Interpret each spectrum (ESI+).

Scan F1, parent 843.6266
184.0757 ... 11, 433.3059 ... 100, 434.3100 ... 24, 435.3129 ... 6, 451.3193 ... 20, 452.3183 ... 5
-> Composition C56H84NaO4+; not identified further. This ion alone may not settle the call. RT = 7.8 min

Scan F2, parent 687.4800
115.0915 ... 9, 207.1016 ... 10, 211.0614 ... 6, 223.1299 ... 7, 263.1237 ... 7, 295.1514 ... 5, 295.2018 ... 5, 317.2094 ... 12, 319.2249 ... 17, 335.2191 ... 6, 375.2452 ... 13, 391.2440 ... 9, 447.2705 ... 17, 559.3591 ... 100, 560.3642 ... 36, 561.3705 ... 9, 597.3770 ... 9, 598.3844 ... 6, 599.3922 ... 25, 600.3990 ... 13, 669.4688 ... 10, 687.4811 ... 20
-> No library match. Formula: undetermined. RT = 8.1 min

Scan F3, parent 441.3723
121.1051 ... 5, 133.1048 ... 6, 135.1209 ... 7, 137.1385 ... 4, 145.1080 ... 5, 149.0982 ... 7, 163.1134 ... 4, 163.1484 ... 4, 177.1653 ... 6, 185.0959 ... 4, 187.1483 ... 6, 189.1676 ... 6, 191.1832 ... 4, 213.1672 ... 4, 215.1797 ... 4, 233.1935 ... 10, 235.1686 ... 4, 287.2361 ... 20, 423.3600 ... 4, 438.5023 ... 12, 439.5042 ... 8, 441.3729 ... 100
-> Composition C30H49O2+; not identified further. This scan alone may not settle the call. RT = 8.2 min

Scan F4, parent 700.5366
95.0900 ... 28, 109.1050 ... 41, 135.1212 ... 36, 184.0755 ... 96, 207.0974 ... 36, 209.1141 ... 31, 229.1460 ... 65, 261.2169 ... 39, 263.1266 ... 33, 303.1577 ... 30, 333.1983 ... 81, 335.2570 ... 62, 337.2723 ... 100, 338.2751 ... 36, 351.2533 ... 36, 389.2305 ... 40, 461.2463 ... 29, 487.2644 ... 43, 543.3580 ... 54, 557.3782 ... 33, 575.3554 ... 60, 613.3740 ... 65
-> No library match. Formula: undetermined. RT = 8.3 min

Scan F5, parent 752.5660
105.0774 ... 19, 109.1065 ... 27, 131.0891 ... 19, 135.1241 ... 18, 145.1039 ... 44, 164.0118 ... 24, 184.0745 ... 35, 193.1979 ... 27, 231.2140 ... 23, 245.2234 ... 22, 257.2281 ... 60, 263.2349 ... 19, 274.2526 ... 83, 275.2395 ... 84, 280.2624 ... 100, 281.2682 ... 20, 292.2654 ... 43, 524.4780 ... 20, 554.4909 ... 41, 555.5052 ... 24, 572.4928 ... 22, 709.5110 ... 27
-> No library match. Formula: undetermined. RT = 8.4 min

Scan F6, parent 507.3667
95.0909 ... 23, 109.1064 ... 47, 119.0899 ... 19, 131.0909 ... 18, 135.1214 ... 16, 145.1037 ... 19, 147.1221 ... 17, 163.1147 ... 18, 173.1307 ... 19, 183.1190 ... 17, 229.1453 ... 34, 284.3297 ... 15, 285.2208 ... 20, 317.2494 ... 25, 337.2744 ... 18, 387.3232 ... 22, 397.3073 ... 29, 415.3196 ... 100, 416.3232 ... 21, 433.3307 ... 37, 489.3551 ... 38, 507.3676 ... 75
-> Best ion formula, uncertain: C30H51O6+. RT = 8.5 min

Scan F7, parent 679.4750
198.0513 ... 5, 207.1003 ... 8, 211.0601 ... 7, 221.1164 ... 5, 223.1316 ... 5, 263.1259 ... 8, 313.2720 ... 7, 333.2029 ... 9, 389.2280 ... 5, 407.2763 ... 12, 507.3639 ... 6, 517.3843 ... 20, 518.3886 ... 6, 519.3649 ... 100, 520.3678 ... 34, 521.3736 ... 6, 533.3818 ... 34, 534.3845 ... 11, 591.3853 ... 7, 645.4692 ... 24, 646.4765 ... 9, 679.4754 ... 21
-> Best ion formula, uncertain: C37H68NaO9+. RT = 8.5 min.
Annotated peaks: 207.1003: C10H16NaO3+ | 221.1164: C11H18NaO3+ | 223.1316: C11H20NaO3+ | 263.1259: C13H20NaO4+ | 333.2029: C18H30NaO4+ | 407.2763: C22H40NaO5+ | 519.3649: C29H52NaO6+ | 533.3818: C30H54NaO6+ | 591.3853: C32H56NaO8+ | 679.4754: C37H68NaO9+ precursor

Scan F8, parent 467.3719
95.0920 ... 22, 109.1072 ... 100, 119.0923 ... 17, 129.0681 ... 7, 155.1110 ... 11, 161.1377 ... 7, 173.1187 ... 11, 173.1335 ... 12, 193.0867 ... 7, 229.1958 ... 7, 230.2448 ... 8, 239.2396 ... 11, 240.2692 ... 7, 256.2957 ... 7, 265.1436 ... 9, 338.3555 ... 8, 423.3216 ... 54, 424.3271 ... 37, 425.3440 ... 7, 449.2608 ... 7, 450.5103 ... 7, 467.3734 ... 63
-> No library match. Formula: undetermined. Small ions: 173.1335 C13H17+. RT = 8.5 min

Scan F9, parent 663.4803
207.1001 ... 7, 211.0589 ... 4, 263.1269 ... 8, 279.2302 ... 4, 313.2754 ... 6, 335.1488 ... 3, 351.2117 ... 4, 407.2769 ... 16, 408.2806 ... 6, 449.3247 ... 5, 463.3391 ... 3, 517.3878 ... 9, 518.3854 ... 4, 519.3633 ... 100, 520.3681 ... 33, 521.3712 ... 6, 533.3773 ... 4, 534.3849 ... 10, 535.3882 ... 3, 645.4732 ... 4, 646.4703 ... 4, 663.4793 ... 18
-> Best ion formula, uncertain: C37H68NaO8+. This scan alone may not settle the call. RT = 8.6 min

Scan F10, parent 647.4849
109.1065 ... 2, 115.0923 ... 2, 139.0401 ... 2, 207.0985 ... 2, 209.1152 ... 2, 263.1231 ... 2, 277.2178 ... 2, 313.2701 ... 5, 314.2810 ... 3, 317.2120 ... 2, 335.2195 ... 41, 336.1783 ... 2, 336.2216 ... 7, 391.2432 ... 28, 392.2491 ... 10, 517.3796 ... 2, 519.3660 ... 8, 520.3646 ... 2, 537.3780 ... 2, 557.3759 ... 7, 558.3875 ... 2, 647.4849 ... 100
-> Best ion formula, uncertain: C37H68NaO7+. This scan alone may not settle the call. RT = 8.8 min

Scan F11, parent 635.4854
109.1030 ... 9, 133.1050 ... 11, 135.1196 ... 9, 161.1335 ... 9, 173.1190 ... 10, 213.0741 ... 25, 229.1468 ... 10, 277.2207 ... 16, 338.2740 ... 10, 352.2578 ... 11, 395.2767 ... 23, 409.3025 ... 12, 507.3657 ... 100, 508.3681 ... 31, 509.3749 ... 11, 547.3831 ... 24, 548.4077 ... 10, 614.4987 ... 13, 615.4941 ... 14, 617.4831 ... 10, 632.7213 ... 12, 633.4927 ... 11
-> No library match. Formula: undetermined. Small ions: 161.1335 C12H17+, 109.1030 C8H13+. RT = 8.9 min

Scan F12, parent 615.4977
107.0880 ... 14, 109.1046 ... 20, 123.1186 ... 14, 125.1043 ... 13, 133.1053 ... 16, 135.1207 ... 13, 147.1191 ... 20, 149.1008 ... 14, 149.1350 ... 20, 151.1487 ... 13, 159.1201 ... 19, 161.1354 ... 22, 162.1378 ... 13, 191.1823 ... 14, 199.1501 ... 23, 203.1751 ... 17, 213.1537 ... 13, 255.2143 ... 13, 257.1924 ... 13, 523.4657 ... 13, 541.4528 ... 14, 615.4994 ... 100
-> Best ion formula, uncertain: C39H67O5+. This scan alone may not settle the call. Much of the strong signal is not assigned to this ion. RT = 9.0 min

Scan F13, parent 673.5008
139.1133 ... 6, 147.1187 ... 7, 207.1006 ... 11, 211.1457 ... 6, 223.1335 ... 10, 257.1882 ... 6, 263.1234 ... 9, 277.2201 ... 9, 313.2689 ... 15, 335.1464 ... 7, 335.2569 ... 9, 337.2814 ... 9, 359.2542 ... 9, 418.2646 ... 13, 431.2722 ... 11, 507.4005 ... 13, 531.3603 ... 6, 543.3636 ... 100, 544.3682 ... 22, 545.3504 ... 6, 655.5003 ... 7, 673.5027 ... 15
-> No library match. Formula: undetermined. Small ions: 147.1187 C11H15+, 139.1133 C9H15O+. RT = 9.1 min

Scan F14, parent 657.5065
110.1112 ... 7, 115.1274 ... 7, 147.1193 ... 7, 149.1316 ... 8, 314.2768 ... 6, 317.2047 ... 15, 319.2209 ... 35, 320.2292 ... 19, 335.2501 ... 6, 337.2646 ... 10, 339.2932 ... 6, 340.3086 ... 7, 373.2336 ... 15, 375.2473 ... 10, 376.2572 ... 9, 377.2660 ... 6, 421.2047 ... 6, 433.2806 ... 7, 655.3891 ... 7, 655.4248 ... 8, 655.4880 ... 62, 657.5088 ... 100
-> Composition C39H70NaO6+; not identified further. This scan alone may not settle the call. RT = 9.3 min

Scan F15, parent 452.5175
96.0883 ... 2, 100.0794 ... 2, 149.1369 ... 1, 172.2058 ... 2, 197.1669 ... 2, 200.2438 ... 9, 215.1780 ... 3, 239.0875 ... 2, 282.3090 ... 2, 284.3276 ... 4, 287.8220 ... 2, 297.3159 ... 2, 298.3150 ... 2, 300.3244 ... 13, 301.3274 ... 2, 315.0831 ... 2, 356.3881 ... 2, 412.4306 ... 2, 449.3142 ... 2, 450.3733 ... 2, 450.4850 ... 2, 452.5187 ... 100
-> Best ion formula, uncertain: C31H66N+. RT = 9.6 min

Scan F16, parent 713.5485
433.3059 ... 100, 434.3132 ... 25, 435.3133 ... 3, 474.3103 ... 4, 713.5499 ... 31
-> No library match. Ranked ion formulas (unconfirmed): C43H73N2O6+ 0.08. RT = 9.7 min

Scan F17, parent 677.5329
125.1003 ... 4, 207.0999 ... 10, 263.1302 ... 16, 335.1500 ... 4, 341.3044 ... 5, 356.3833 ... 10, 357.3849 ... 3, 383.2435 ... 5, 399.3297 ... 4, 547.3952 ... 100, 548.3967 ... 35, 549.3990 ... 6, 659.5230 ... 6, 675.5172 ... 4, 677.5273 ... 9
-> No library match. Ranked ion formulas (unconfirmed): C36H73N2O9+ 0.08. RT = 9.9 min

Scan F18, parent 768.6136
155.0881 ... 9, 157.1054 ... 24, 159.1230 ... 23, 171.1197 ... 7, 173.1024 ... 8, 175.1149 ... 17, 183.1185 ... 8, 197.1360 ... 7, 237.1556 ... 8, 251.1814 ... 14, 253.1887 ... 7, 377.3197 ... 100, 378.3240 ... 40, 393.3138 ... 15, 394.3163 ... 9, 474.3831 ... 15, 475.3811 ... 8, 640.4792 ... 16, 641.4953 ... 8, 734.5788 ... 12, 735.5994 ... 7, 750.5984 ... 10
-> Best ion formula, uncertain: C48H82NO6+. This scan alone may not settle the call. RT = 10.1 min.
Annotated peaks: 183.1185: C14H15+ | 251.1814: C19H23+ | 377.3197: C28H41+ | 394.3163: C20H44NO6+ | 474.3831: C26H52NO6+ | 475.3811: C30H51O4+ | 734.5788: C47H76NO5+

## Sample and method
Sample origin: Trachymyrmex septentrionalis fungus garden with Trichoderma
Instrument: impact
Extract: dichloromethane-methanol 2:1
Material: fungus garden
Treatment: Trichoderma sp. JKS1921
Data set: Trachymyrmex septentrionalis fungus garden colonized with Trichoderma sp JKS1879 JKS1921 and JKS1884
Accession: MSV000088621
